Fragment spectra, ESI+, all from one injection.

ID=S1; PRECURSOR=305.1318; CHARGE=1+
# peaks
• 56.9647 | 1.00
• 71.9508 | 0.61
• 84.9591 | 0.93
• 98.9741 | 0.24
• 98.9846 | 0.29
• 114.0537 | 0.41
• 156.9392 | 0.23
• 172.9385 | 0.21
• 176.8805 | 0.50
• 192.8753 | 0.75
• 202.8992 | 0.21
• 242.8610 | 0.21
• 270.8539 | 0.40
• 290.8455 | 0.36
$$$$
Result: Fragments with one fitting formula: 114.0537 C5H8NO2+. It comes off at 97 s.

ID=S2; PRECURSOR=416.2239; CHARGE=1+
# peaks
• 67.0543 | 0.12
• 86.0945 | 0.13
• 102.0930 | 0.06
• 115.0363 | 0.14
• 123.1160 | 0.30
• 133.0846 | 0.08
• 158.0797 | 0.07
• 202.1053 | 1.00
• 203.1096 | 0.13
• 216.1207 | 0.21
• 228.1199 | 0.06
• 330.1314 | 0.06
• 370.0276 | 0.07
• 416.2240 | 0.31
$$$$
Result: Fragments with one fitting formula: 123.1160 C9H15+, 67.0543 C5H7+. It comes off at 1267 s.

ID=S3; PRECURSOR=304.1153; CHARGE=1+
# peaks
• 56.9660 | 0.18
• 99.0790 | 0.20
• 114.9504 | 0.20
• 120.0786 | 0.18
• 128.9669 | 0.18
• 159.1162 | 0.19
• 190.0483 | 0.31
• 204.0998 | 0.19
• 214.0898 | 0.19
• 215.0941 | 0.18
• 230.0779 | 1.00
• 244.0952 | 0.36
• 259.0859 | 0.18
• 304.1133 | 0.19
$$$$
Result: Ion formula probably C16H18NO5+. It comes off at 1306 s.

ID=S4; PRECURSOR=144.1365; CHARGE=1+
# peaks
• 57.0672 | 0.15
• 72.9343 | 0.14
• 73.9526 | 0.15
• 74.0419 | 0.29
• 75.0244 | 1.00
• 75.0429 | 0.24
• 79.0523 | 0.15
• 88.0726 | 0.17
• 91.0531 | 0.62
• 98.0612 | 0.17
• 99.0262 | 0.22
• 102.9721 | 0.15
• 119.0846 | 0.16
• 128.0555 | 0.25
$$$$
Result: Ion formula probably C8H18NO+. A better scan would help confirm this. Some main peaks are unassigned, so the spectrum may be mixed. It comes off at 1505 s.

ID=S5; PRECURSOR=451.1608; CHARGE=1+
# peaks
• 71.0479 | 0.13 "C4H7O+"
• 95.0823 | 0.13
• 117.0079 | 0.23
• 123.0383 | 0.17
• 165.0265 | 0.15
• 175.0151 | 0.18
• 331.1267 | 0.99 "C18H15N6O+"
• 339.0385 | 0.16 "C15H8ClN6O2+"
• 347.0764 | 0.18 "C18H12ClN6+"
• 377.0874 | 0.29 "C19H14ClN6O+ (loss of C4H10O)"
• 387.1863 | 0.42
• 395.0995 | 1.00 "C19H16ClN6O2+ (loss of C4H8)"
• 433.1493 | 0.33 "C23H22ClN6O+ (loss of H2O)"
• 451.1595 | 0.38 "C23H24ClN6O2+ precursor"
$$$$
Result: Ion formula probably C23H24ClN6O2+. It comes off at 1579 s.

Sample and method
Source: Brachypodium distachyon
Acquired on: 6520 Quadrupole Time-of-Flight LC/MS
Material: plant growth solution
Strain: Bd21 and SBW25
Dataset: Exometabolome of Brachypodium and rhizosphere Pseudomonas fluorescens with and without Fe
